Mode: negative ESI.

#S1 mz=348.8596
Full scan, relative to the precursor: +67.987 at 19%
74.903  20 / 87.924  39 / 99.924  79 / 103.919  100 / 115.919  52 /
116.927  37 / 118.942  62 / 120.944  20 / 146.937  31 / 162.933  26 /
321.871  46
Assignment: Likely inorganic or metal-containing ion. Estimated probability 0.80. Observed at 9.0 min. CE 30.

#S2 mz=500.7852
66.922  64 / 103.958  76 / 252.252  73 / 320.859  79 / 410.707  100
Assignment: Likely inorganic or metal-containing ion. Estimated probability 0.65. Observed at 8.1 min. CE 30.

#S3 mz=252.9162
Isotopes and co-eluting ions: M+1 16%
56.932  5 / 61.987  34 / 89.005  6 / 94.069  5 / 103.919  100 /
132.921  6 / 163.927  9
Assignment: Likely inorganic or metal-containing ion. Estimated probability 0.80. Observed at 9.8 min. CE 30.

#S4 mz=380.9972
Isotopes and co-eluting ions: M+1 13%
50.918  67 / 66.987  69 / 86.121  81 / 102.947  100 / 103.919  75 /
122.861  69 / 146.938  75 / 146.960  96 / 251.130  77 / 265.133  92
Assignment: Likely inorganic or metal-containing ion. Estimated probability 0.65. Observed at 8.9 min. CE 30.

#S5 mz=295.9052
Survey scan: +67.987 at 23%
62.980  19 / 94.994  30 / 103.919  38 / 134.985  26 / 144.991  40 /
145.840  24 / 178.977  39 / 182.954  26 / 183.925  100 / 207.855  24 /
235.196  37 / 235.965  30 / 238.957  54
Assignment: Likely inorganic or metal-containing ion. Estimated probability 0.80. Observed at 8.2 min. CE 30.

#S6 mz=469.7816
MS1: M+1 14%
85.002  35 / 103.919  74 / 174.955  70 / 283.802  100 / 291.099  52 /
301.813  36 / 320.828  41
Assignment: Likely inorganic or metal-containing ion. Estimated probability 0.65. Observed at 9.2 min. CE 30.

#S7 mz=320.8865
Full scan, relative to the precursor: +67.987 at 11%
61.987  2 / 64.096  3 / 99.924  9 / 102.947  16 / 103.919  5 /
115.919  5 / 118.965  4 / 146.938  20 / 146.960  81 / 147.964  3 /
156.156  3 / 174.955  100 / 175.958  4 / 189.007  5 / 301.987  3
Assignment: Likely inorganic or metal-containing ion. Estimated probability 0.80. Observed at 9.8 min. CE 30.

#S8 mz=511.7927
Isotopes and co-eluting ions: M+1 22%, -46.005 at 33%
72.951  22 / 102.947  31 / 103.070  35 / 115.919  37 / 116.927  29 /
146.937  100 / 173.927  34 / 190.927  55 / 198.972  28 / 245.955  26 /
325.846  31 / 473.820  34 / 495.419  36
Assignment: Likely inorganic or metal-containing ion. Estimated probability 0.65. Observed at 9.1 min. CE 30.

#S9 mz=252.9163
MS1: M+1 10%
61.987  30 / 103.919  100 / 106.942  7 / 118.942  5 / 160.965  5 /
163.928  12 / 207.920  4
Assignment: Likely inorganic or metal-containing ion. Estimated probability 0.80. Observed at 8.7 min. CE 30.

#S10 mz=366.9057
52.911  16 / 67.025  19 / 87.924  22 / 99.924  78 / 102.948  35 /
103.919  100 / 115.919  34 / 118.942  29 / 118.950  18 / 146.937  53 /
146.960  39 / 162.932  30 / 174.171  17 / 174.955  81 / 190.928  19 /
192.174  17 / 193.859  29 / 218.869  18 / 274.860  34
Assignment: Likely inorganic or metal-containing ion. Estimated probability 0.80. Observed at 9.6 min. CE 30.

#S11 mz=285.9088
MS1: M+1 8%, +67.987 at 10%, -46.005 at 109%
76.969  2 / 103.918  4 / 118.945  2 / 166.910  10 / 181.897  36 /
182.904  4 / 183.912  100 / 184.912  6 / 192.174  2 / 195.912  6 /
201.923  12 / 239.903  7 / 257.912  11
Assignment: Likely inorganic or metal-containing ion. Estimated probability 0.80. Observed at 8.0 min. CE 30.

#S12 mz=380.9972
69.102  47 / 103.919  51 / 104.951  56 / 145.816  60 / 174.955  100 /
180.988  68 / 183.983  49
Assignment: Likely inorganic or metal-containing ion. Estimated probability 0.65. Observed at 7.7 min. CE 30.

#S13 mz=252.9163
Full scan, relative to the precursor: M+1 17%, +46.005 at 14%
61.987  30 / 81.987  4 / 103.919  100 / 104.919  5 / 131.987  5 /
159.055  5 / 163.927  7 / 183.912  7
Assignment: Likely inorganic or metal-containing ion. Estimated probability 0.80. Observed at 7.9 min. CE 30.

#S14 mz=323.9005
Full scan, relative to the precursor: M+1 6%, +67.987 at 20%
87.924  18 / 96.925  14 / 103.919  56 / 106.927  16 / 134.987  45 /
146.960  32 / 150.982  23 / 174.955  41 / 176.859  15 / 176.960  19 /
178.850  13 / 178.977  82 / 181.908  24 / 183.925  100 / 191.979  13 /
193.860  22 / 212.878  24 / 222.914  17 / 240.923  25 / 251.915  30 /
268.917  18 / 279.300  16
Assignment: Likely inorganic or metal-containing ion. Estimated probability 0.80. Observed at 8.7 min. CE 30.

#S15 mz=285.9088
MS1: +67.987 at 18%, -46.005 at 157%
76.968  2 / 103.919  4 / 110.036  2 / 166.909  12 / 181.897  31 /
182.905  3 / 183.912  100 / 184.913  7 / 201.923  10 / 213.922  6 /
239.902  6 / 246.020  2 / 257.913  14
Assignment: Likely inorganic or metal-containing ion. Estimated probability 0.80. Observed at 9.1 min. CE 30.

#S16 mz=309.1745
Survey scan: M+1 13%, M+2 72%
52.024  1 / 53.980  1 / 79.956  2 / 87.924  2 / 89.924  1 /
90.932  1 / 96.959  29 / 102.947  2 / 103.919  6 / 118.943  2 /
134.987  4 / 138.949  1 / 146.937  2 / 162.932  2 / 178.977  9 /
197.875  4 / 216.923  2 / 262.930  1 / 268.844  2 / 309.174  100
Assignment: The ion is C14H29O5S-. This scan alone may not settle the call. Observed at 7.6 min. CE 30.

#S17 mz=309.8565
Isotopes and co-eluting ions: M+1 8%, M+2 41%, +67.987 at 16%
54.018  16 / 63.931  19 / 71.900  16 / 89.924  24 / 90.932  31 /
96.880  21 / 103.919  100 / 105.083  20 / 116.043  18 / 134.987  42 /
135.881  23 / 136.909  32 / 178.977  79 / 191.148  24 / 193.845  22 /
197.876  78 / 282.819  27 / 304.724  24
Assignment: Likely inorganic or metal-containing ion. Estimated probability 0.80. Observed at 9.5 min. CE 30.

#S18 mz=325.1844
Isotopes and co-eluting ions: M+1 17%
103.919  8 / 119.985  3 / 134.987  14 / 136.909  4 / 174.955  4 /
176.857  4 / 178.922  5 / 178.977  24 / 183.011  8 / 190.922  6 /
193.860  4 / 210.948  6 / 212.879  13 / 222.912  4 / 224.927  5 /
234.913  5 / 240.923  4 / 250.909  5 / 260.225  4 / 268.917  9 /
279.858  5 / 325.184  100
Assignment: Best ion formula, uncertain: C18H29O3S-. Observed at 8.1 min. CE 30.

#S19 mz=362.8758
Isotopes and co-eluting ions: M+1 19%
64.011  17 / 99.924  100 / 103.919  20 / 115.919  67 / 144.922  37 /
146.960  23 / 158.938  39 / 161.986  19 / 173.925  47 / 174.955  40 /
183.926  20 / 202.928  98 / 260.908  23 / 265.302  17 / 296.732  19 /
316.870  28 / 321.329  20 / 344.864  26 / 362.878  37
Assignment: Likely inorganic or metal-containing ion. Estimated probability 0.80. Observed at 8.5 min. CE 30.

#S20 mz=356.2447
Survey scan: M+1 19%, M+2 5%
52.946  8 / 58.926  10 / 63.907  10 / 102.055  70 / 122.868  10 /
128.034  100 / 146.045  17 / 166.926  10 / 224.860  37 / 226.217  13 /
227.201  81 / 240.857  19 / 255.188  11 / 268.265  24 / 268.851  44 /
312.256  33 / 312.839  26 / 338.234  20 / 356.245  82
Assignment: Precursor loses H2O to 338.234, CO2 to 312.256. Observed at 10.1 min. CE 30.

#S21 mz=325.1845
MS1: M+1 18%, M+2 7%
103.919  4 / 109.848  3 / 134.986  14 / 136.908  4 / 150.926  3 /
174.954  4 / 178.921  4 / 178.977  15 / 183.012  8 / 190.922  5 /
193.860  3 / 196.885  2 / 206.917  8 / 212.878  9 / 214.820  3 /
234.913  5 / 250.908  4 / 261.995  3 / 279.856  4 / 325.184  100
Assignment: Best ion formula, uncertain: C18H29O3S-. Observed at 9.0 min. CE 30.

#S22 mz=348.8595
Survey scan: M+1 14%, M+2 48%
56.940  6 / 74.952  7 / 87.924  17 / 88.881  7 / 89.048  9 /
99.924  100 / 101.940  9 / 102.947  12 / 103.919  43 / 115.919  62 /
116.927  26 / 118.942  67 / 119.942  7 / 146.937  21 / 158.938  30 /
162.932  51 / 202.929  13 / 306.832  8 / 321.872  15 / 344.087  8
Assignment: Likely inorganic or metal-containing ion. Estimated probability 0.80. Observed at 9.4 min. CE 30.

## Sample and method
Species named by the depositors: Reticulitermes speratus
Acquired on: Q Exactive
Sample metadata: tissue: Queen food; organism: Reticulitermes speratus; isolate: QF_MT552
Repository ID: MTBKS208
